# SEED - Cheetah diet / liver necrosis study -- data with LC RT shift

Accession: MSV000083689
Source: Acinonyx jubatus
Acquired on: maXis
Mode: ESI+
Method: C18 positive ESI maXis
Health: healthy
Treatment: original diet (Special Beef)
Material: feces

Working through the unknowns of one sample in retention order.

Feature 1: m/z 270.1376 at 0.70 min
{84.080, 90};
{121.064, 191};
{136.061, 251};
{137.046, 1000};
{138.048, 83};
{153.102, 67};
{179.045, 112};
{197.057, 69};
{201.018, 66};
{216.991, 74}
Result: Low-mass fragments fit 153.102 C8H13N2O+, 137.046 C5H5N4O+, 136.061 C5H6N5+, 84.080 C5H10N+. Commonly read as 136.061 (protonated adenine), though other structures fit.

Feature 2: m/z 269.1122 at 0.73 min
{121.065, 162} <C8H9O+>;
{123.046, 79};
{136.066, 231};
{137.046, 1000} <C7H7NO2+•>;
{138.047, 73};
{165.054, 69} <C9H9O3+>;
{179.045, 99} <C8H7N2O3+>;
{197.051, 84};
{201.014, 77};
{216.992, 83}
Result: Ion formula probably C12H17N2O5+. This scan alone may not settle the call. Estimated probability 0.56.
Chance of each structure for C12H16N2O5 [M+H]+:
  Tyrosyl-Serine, NC(Cc1ccc(O)cc1)C(=O)NC(CO)C(=O)O: 0.09
  Ser-Tyr, NC(CO)C(=O)NC(Cc1ccc(O)cc1)C(=O)O: 0.09
  something else: 0.82

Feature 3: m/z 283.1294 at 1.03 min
{110.067, 52};
{120.079, 64};
{135.029, 234} <C4H7O5+>;
{136.075, 123} <C8H10NO+>;
{147.044, 87} <C9H7O2+>;
{152.056, 1000} <C4H10NO5+>;
{153.056, 89}
Result: Ion formula probably C13H19N2O5+. The call may need more than this one scan. Estimated probability 0.65.

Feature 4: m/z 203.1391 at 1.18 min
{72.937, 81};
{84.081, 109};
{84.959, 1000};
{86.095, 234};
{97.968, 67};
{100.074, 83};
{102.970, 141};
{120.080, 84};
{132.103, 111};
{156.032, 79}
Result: Ion formula probably C9H19N2O3+. The call may need more than this one scan. Some main peaks are unassigned, so the spectrum may be mixed.

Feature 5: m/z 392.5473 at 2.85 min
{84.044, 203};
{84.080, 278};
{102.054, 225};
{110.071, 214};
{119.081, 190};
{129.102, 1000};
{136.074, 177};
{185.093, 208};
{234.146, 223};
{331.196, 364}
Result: Low-mass fragments fit 119.081 C4H11N2O2+, 110.071 C5H8N3+, 84.080 C5H10N+, 84.044 C4H6NO+. Commonly read as 110.071 (histidine immonium), 84.080 (lysine or pipecolate immonium), 84.044 (glutamate or glutamine fragment), though other structures fit.

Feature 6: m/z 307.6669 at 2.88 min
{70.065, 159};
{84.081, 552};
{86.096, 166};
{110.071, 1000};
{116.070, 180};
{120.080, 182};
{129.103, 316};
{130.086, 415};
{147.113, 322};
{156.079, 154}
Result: Low-mass fragments fit 86.096 C5H12N+, 84.081 C5H10N+, 70.065 C4H8N+. Commonly read as 86.096 (leucine or isoleucine immonium), 84.081 (lysine or pipecolate immonium), 70.065 (proline immonium), though other structures fit.

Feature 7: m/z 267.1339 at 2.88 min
{74.060, 191} <C3H8NO+>;
{84.081, 183} <C5H10N+>;
{110.070, 261};
{120.081, 1000} <C8H10N+>;
{121.082, 110};
{122.072, 106} <C8H10O+•>;
{130.086, 90} <C6H12NO2+>;
{158.095, 87};
{166.085, 219};
{225.125, 108}
Result: Tentatively H-Thr-Phe-OH, CC(O)C(N)C(=O)NC(Cc1ccccc1)C(=O)O or a related isomer (C13H18N2O4, [M+H]+). Likely class: Carboxylic acids and derivatives. Estimated probability 0.57.
Chance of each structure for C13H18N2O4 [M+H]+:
  H-Thr-Phe-OH, CC(O)C(N)C(=O)NC(Cc1ccccc1)C(=O)O: 0.21
  something else: 0.79

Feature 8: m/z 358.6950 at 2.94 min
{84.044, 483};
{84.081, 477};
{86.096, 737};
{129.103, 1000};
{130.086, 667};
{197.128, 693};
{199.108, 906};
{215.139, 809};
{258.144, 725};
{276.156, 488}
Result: Low-mass fragments fit 130.086 C6H12NO2+, 129.103 C6H13N2O+, 86.096 C5H12N+, 84.081 C5H10N+, 84.044 C4H6NO+. Commonly read as 86.096 (leucine or isoleucine immonium), 84.081 (lysine or pipecolate immonium), 84.044 (glutamate or glutamine fragment), though other structures fit.

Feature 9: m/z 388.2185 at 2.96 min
{72.081, 171} <C4H10N+>;
{84.044, 149} <C4H6NO+>;
{84.081, 155} <C5H10N+>;
{86.096, 197} <C5H12N+>;
{129.102, 1000} <C6H13N2O+>;
{130.086, 146} <C6H12NO2+>;
{157.096, 369} <C7H13N2O2+>;
{167.081, 135} <C8H11N2O2+>;
{212.103, 225} <C9H14N3O3+>;
{214.117, 145} <C9H16N3O3+>
Result: C16H30N5O6+; most likely C16H29N5O6 as [M+H]+. No structure assigned. This scan alone may not settle the call. Estimated probability 0.84.

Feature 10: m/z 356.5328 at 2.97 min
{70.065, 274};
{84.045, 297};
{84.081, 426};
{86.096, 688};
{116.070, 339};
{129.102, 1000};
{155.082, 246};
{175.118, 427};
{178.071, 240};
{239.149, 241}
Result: Low-mass fragments fit 129.102 C6H13N2O+, 116.070 C5H10NO2+, 86.096 C5H12N+, 84.081 C5H10N+, 84.045 C4H6NO+, 70.065 C4H8N+. Commonly read as 86.096 (leucine or isoleucine immonium), 84.081 (lysine or pipecolate immonium), 84.045 (glutamate or glutamine fragment), though other structures fit.

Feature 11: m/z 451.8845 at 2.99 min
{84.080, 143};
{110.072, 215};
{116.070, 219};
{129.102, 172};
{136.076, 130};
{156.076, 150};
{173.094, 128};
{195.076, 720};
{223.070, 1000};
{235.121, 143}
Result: Low-mass fragments fit 156.076 C6H10N3O2+, 136.076 C8H10NO+, 129.102 C6H13N2O+, 116.070 C5H10NO2+, 84.080 C5H10N+.

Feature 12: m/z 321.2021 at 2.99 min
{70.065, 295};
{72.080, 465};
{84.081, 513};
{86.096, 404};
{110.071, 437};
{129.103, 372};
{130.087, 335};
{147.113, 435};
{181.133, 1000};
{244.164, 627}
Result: Low-mass fragments fit 147.113 C6H15N2O2+, 110.071 C5H8N3+, 86.096 C5H12N+, 84.081 C5H10N+, 72.080 C4H10N+, 70.065 C4H8N+. Commonly read as 110.071 (histidine immonium), 86.096 (leucine or isoleucine immonium), 84.081 (lysine or pipecolate immonium), though other structures fit.

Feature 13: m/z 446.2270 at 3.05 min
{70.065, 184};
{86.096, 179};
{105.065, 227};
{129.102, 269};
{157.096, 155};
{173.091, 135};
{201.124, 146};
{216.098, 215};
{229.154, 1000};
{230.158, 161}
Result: Low-mass fragments fit 173.091 C7H13N2O3+, 129.102 C6H13N2O+, 105.065 C3H9N2O2+, 86.096 C5H12N+, 70.065 C4H8N+. Commonly read as 86.096 (leucine or isoleucine immonium), 70.065 (proline immonium), though other structures fit.

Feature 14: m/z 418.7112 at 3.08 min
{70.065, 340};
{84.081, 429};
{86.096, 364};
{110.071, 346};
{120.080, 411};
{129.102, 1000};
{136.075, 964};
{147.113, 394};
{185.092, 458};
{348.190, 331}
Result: Low-mass fragments fit 147.113 C6H15N2O2+, 136.075 C8H10NO+, 129.102 C6H13N2O+, 120.080 C8H10N+, 86.096 C5H12N+, 84.081 C5H10N+, 70.065 C4H8N+. Commonly read as 136.075 (tyrosine immonium), 120.080 (phenylalanine immonium), 86.096 (leucine or isoleucine immonium), though other structures fit.

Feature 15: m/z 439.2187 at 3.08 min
{116.071, 484} <C5H10NO2+>;
{120.080, 412} <C8H10N+>;
{129.103, 645} <C6H13N2O+>;
{132.065, 284} <C5H10NO3+>;
{136.075, 717} <C8H10NO+>;
{157.097, 515} <C7H13N2O2+>;
{166.061, 328} <C7H8N3O2+>;
{195.076, 1000} <C9H11N2O3+>;
{223.071, 904} <C10H11N2O4+>;
{223.107, 522} <C11H15N2O3+>
Result: C20H31N4O7+; most likely C20H30N4O7 as [M+H]+. No structure assigned. Likely class: Polypeptides. This scan alone may not settle the call. Estimated probability 0.91.
Chance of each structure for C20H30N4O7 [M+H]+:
  CC(C)CC(N)C(=O)NC(CO)C(=O)NC(Cc1ccc(O)cc1)C(=O)NCC(=O)O (in silico): 0.10
  CCC(C)C(N)C(=O)NC(CO)C(=O)NC(Cc1ccc(O)cc1)C(=O)NCC(=O)O (in silico): 0.05
  something else: 0.85

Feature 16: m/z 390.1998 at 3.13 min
{70.065, 215} <C4H8N+>;
{84.081, 177} <C5H10N+>;
{86.096, 350} <C5H12N+>;
{102.055, 174} <C4H8NO2+>;
{110.071, 174} <C5H8N3+>;
{120.081, 1000} <C8H10N+>;
{129.103, 364} <C6H13N2O+>;
{130.087, 161};
{230.137, 202} <C11H20NO4+>;
{231.097, 197} <C9H15N2O5+>
Result: Ion formula probably C18H29N3NaO5+. This ion alone may not settle the call. Estimated probability 0.57.

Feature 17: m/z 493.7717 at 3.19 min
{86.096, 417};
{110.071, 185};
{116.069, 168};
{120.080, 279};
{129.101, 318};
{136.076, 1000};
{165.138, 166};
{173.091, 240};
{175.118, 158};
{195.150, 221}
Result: Low-mass fragments fit 173.091 C7H13N2O3+, 165.138 C10H17N2+, 136.076 C8H10NO+, 120.080 C8H10N+, 110.071 C5H8N3+, 86.096 C5H12N+. Commonly read as 136.076 (tyrosine immonium), 120.080 (phenylalanine immonium), 110.071 (histidine immonium), though other structures fit.

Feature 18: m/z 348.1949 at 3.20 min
{72.080, 1000} <C4H10N+>;
{84.080, 646} <C5H10N+>;
{86.096, 549} <C5H12N+>;
{110.070, 376};
{120.081, 918} <C8H10N+>;
{132.080, 373} <C9H10N+>;
{136.075, 568} <C8H10NO+>;
{159.091, 356} <C10H11N2+>;
{170.059, 369};
{171.150, 778} <C9H19N2O+>
Result: Ion formula probably C15H30N3O4S+. Estimated probability 0.56.

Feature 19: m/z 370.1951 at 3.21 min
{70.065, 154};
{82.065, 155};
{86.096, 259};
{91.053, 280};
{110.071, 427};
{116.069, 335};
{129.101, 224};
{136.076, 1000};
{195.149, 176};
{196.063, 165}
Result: Low-mass fragments fit 136.076 C8H10NO+, 110.071 C5H8N3+, 91.053 C7H7+, 86.096 C5H12N+, 82.065 C5H8N+, 70.065 C4H8N+. Commonly read as 136.076 (tyrosine immonium), 110.071 (histidine immonium), 91.053 (benzyl or tropylium), though other structures fit.

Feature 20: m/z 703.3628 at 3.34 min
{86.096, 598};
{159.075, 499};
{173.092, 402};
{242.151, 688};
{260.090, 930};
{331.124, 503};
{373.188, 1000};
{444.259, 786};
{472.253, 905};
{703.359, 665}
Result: Low-mass fragments fit 173.092 C7H13N2O3+, 86.096 C5H12N+. Commonly read as 86.096 (leucine or isoleucine immonium), though other structures fit.

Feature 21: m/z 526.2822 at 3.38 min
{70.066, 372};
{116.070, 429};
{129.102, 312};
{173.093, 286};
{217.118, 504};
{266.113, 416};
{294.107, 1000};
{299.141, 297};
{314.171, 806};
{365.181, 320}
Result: Low-mass fragments fit 129.102 C6H13N2O+, 116.070 C5H10NO2+, 70.066 C4H8N+. Commonly read as 70.066 (proline immonium), though other structures fit.

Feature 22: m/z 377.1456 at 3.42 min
{84.080, 100};
{86.096, 135} <C5H12N+>;
{120.081, 265} <C8H10N+>;
{129.101, 117};
{136.075, 103} <C8H10NO+>;
{172.088, 161} <C12H12O+•>;
{216.077, 110} <C11H10N3O2+>;
{243.087, 1000} <C12H11N4O2+ (*n1c2nc(=O)[nH]c(=O)c-2nc2cc(C)c(C)cc21)>;
{244.090, 188};
{377.144, 227} <C17H21N4O6+ precursor>
Result: [M+H]+ of C17H20N4O6, probably Riboflavin, Cc1cc2nc3c(=O)[nH]c(=O)nc-3n(CC(O)C(O)C(O)CO)c2cc1C. Estimated probability 0.85.
Chance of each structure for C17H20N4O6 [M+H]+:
  Riboflavin, Cc1cc2nc3c(=O)[nH]c(=O)nc-3n(CC(O)C(O)C(O)CO)c2cc1C: 0.85
  something else: 0.15

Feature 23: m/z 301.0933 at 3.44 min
{120.080, 184} <C8H10N+>;
{157.078, 106};
{159.092, 794} <C10H11N2+>;
{171.080, 159} <C12H11O+>;
{184.087, 509} <C11H10N3+>;
{186.103, 1000} <C11H12N3+>;
{214.097, 381} <C12H12N3O+>;
{257.103, 390} <C13H13N4O2+>;
{258.087, 150} <C13H12N3O3+>;
{301.093, 243} <C14H13N4O4+ precursor>
Result: Tentatively 2-(7,8-dimethyl-2,4-dioxobenzo[g]pteridin-10-yl)acetic acid, Cc1cc2nc3c(=O)[nH]c(=O)nc-3n(CC(=O)O)c2cc1C (C14H12N4O4, [M+H]+). Likely class: Pteridines and derivatives. Estimated probability 0.62.
Chance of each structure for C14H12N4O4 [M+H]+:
  2-(7,8-dimethyl-2,4-dioxobenzo[g]pteridin-10-yl)acetic acid, Cc1cc2nc3c(=O)[nH]c(=O)nc-3n(CC(=O)O)c2cc1C: 0.62
  something else: 0.38

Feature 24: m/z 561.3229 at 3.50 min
{70.065, 340} <C4H8N+>;
{86.096, 596} <C5H12N+>;
{143.119, 489};
{155.082, 372} <C7H11N2O2+>;
{171.112, 658} <C8H15N2O2+>;
{173.091, 562} <C7H13N2O3+>;
{254.150, 1000} <C12H20N3O3+>;
{272.160, 516} <C12H22N3O4+>;
{325.187, 574} <C15H25N4O4+>;
{343.196, 526}
Result: Ion formula probably C24H45N6O9+. Estimated probability 0.69.

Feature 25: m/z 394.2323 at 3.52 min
{72.081, 149} <C4H10N+>;
{86.096, 392} <C5H12N+>;
{110.071, 268} <C5H8N3+>;
{116.069, 159};
{120.080, 500} <C8H10N+>;
{136.076, 1000} <C8H10NO+>;
{183.148, 161} <C10H19N2O+>;
{188.072, 509};
{197.129, 173};
{235.119, 186} <C13H17NO3+•>
Result: Ion formula probably C20H32N3O5+. Estimated probability 0.56.
Chance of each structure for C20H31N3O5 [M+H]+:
  Tyr-Val-Leu, CC(C)CC(NC(=O)C(NC(=O)C(N)Cc1ccc(O)cc1)C(C)C)C(=O)O: 0.05
  Tyr-Leu-Val, CC(C)CC(NC(=O)C(N)Cc1ccc(O)cc1)C(=O)NC(C(=O)O)C(C)C: 0.05
  Ile-Tyr-Val, CCC(C)C(N)C(=O)NC(Cc1ccc(O)cc1)C(=O)NC(C(=O)O)C(C)C: 0.04
  Val-Tyr-Ile, CCC(C)C(NC(=O)C(Cc1ccc(O)cc1)NC(=O)C(N)C(C)C)C(=O)O: 0.03
  something else: 0.83

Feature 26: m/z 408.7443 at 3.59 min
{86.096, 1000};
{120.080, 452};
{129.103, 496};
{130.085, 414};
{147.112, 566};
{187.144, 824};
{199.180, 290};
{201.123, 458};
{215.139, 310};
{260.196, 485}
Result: Low-mass fragments fit 147.112 C6H15N2O2+, 120.080 C8H10N+, 86.096 C5H12N+. Commonly read as 120.080 (phenylalanine immonium), though other structures fit.

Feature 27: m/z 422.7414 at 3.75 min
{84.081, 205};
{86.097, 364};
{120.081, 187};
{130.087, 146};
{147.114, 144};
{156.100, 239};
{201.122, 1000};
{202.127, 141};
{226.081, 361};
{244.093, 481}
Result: Low-mass fragments fit 120.081 C8H10N+, 86.097 C5H12N+, 84.081 C5H10N+. Commonly read as 120.081 (phenylalanine immonium), 86.097 (leucine or isoleucine immonium), 84.081 (lysine or pipecolate immonium), though other structures fit.

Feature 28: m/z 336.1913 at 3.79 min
{86.096, 77} <C5H12N+>;
{120.080, 1000} <C8H10N+>;
{121.085, 80};
{128.070, 142} <C6H10NO2+>;
{149.075, 146};
{159.059, 74};
{164.072, 80};
{177.101, 205} <C10H13N2O+>;
{202.120, 166};
{205.101, 89} <C16H13+>
Result: C17H26N3O4+; most likely C17H25N3O4 as [M+H]+. No structure assigned. Estimated probability 0.78.
Chance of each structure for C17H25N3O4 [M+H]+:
  Phe-Ala-Val, CC(NC(=O)C(N)Cc1ccccc1)C(=O)NC(C(=O)O)C(C)C: 0.21
  Gly-Phe-Leu, CC(C)CC(NC(=O)C(Cc1ccccc1)NC(=O)CN)C(=O)O: 0.10
  Phe-Gly-Ile, CCC(C)C(NC(=O)CNC(=O)C(N)Cc1ccccc1)C(=O)O: 0.07
  Phe-Gly-Leu, CC(C)CC(NC(=O)CNC(=O)C(N)Cc1ccccc1)C(=O)O: 0.06
  Gly-Phe-Ile, CCC(C)C(NC(=O)C(Cc1ccccc1)NC(=O)CN)C(=O)O: 0.05
  something else: 0.51

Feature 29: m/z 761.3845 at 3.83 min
{120.081, 477} <C8H10N+>;
{173.092, 1000} <C7H13N2O3+>;
{189.087, 602} <C7H13N2O4+>;
{230.113, 610} <C9H16N3O4+>;
{258.109, 502};
{354.166, 540};
{371.192, 682};
{442.231, 719};
{589.300, 526};
{761.379, 445} <C35H53N8O11+ precursor>
Result: C35H53N8O11+; most likely C35H52N8O11 as [M+H]+. No structure assigned. Likely class: Polypeptides. Estimated probability 0.78.

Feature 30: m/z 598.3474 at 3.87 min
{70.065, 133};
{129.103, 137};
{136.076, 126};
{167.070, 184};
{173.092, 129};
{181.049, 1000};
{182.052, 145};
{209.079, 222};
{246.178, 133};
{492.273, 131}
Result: Low-mass fragments fit 173.092 C7H13N2O3+, 136.076 C8H10NO+, 129.103 C6H13N2O+, 70.065 C4H8N+.
